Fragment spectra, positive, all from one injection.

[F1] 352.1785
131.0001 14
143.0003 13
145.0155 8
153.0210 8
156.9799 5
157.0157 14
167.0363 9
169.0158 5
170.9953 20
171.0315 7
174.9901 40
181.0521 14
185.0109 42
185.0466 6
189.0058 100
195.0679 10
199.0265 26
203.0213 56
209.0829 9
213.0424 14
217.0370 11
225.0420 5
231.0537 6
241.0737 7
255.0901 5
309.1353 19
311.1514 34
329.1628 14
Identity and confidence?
Likely metal adduct ion. (p = 0.76). It comes off at 7.7 min.

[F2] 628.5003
59.0496 2
65.9554 1
87.0441 6 C4H7O2+
89.0598 100 C4H9O2+
107.0704 2
131.0701 1
133.0861 67 C6H13O3+
177.1124 16 C8H17O4+
184.0741 2
285.8636 2
327.1982 2
415.2547 14 C18H39O10+
451.3185 1
618.7646 1
What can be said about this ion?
Tentatively CCCCCCCCCCCCCCOCCOCCOCCOCCOCCOCCOCCOCCOCCO or a related isomer (C32H66O10, [M+NH4]+). (p = 0.66). It comes off at 7.7 min.
Structure candidates for C32H66O10 [M+NH4]+, most likely first: CCCCCCCCCCCCCCOCCOCCOCCOCCOCCOCCOCCOCCOCCO, p=0.66; not listed, p=0.34

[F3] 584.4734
87.0443 4 C4H7O2+
89.0599 100 C4H9O2+
107.0704 2
133.0861 60 C6H13O3+
177.1124 17 C8H17O4+
221.1397 1
239.1493 2
283.1773 3
327.2012 2
371.2288 18 C16H35O9+
447.3489 1
Best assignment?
Tentatively CCCCCCCCCCCCCCOCCOCCOCCOCCOCCOCCOCCOCCO or a related isomer (C30H62O9, [M+NH4]+). (p = 0.60). It comes off at 7.7 min.
Structure candidates for C30H62O9 [M+NH4]+, most likely first: CCCCCCCCCCCCCCOCCOCCOCCOCCOCCOCCOCCOCCO, p=0.60; not listed, p=0.40

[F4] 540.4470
87.0443 1
89.0598 100
107.0705 1
133.0860 67
134.0896 1
177.1123 15
221.1389 1
239.1500 1
283.1737 2
327.2012 24 C14H31O8+
328.2047 2
What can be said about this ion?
Tentatively CCCCCCCCCCCCCCOCCOCCOCCOCCOCCOCCOCCO or a related isomer (C28H58O8, [M+NH4]+). (p = 0.61). It comes off at 7.7 min.
Structure candidates for C28H58O8 [M+NH4]+, most likely first: CCCCCCCCCCCCCCOCCOCCOCCOCCOCCOCCOCCO, p=0.61; not listed, p=0.39

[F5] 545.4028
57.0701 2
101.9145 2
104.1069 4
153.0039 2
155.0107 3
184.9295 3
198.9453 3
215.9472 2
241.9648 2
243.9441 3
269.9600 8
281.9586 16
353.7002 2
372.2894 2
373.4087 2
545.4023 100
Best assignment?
The ion is C28H58NaO8+. Another ion of the same compound would help confirm this. It comes off at 7.7 min.

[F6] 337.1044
66.0032 6
67.0546 8 C5H7+
81.0701 12 C6H9+
95.0857 9 C7H11+
109.1012 6 C8H13+
121.1018 8 C9H13+
218.8704 6
291.8164 8
308.8986 12
337.1043 100 C18H18NaO5+ precursor
Which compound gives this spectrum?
C18H18NaO5+; most likely C18H18O5 as [M+Na]+. No structure assigned. (p = 0.78). It comes off at 7.7 min.

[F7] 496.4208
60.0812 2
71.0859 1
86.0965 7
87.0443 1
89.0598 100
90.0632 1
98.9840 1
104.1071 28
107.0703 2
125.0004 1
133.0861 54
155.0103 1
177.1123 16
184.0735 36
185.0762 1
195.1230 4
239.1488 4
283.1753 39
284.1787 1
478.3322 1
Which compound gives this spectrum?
Fragments with one fitting formula: 133.0861 C6H13O3+, 104.1071 C5H14NO+, 89.0598 C4H9O2+, 86.0965 C5H12N+. Possible markers: 133.0861 (polyethylene glycol unit), 104.1071 (choline), 89.0598 (polyethylene glycol unit). No formula scored well. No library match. It comes off at 7.8 min.

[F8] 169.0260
57.0340 7 C3H5O+ loss of CH5O4P
67.9352 2
85.9458 2
86.9413 2
103.9563 2
104.9515 3
112.9999 100 CH6O4P+ loss of C3H4O
117.9596 21
118.9600 3
118.9676 9
119.9573 5
120.9649 1
126.9723 5
127.9678 2
135.9702 7
140.9514 2
144.9832 3
169.0262 26 C4H10O5P+ precursor
Annotation?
C4H10O5P+; most likely C4H9O5P as [M+H]+. No structure assigned. Likely class: Organic phosphoric acids and derivatives. A better scan would help confirm this. (p = 0.84). It comes off at 7.8 min.
Structure candidates for C4H9O5P [M+H]+, most likely first: methyl oxiran-2-ylmethyl hydrogen phosphate, COP(=O)(O)OCC1CO1, p=0.12; COP1(=O)OCC(O)CO1, p=0.03; not listed, p=0.85

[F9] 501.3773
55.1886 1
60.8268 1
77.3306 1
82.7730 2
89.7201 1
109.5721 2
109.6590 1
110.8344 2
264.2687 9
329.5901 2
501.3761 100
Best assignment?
Ion formula probably C26H54NaO7+. Another ion of the same compound would help confirm this. It comes off at 7.8 min.

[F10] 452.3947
57.0704 2
62.9822 24
81.0700 1
89.0598 100
93.0699 2
107.0704 2
121.1014 1
124.9379 13
133.0861 64
151.0971 6 C6H15O4+
156.9636 15
160.1231 1
165.0911 21 C10H13O2+
177.1124 9
195.1235 3
205.1230 2
239.1490 68 C10H23O6+
240.1527 2
255.1734 1
421.2100 36
What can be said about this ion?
C24H54NO6+; most likely C24H50O6 as [M+NH4]+. No structure assigned. (p = 0.77). It comes off at 7.8 min.
Structure candidates for C24H50O6 [M+NH4]+, most likely first: CCCCCCCCCCCCCCOCCOCCOCCOCCOCCO, p=0.47; not listed, p=0.53

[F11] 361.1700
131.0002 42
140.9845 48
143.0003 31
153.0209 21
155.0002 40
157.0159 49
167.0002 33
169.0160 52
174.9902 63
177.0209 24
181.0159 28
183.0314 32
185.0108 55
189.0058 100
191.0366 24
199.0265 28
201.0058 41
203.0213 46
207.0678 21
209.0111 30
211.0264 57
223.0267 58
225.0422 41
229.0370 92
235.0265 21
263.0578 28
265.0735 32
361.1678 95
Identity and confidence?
Reads as nickel adduct ion (NiC17H35O2S+). (p = 0.69). It comes off at 7.8 min.

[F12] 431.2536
73.8923 1
113.0000 1
134.9819 11 CH5NaO4P+
151.0753 8 C9H11O2+
165.0917 1 C10H13O2+
169.0258 1
191.0081 23 C4H9NaO5P+
312.0898 1
337.2727 9 C19H38NaO3+ loss of CH3O3P
399.2273 2 C19H37NaO5P+ loss of CH4O
431.2541 100 C20H41NaO6P+ precursor
Annotation?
C20H41NaO6P+; most likely C20H41O6P as [M+Na]+. No structure assigned. (p = 0.78). It comes off at 7.8 min.
Structure candidates for C20H41O6P [M+Na]+, most likely first: CCCCCCCCCCCCCCCC1OCC(COP(=O)(O)OC)O1 (in silico), p=0.14; not listed, p=0.86

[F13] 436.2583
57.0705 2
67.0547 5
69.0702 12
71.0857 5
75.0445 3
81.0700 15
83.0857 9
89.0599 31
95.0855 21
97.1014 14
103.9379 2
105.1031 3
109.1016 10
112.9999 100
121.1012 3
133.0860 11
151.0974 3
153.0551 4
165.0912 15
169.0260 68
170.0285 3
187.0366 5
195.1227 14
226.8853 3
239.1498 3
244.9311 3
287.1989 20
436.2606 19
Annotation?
Fragments with one fitting formula: 133.0860 C6H13O3+, 109.1016 C8H13+, 97.1014 C7H13+, 95.0855 C7H11+, 89.0599 C4H9O2+, 83.0857 C6H11+, 81.0700 C6H9+, 69.0702 C5H9+, 67.0547 C5H7+. Possible markers: 89.0599 (polyethylene glycol unit). No formula scored well. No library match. It comes off at 7.8 min.

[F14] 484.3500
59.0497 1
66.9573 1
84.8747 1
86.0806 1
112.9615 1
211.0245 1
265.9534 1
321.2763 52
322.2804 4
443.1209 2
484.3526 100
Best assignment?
No formula scored well. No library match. It comes off at 7.8 min.

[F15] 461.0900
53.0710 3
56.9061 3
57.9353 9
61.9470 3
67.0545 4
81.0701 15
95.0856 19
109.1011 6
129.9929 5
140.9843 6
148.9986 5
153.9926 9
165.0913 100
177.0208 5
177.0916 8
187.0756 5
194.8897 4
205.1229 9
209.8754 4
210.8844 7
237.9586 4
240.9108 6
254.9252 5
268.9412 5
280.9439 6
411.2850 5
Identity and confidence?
Fragments with one fitting formula: 109.1011 C8H13+, 95.0856 C7H11+, 81.0701 C6H9+. No formula scored well. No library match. It comes off at 7.8 min.

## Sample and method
Organism: Mus musculus
Acquired on: Q Exactive
Study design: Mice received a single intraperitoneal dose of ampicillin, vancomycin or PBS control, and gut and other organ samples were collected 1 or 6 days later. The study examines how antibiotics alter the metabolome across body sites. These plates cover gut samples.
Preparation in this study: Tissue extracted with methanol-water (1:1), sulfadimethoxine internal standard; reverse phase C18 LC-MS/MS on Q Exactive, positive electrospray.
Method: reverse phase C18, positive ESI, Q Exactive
Extract: methanol-water (1:1)
Material: colon
Study: ABX 3D Mouse Plates 1-16
Tags: 3DMouse
Accession: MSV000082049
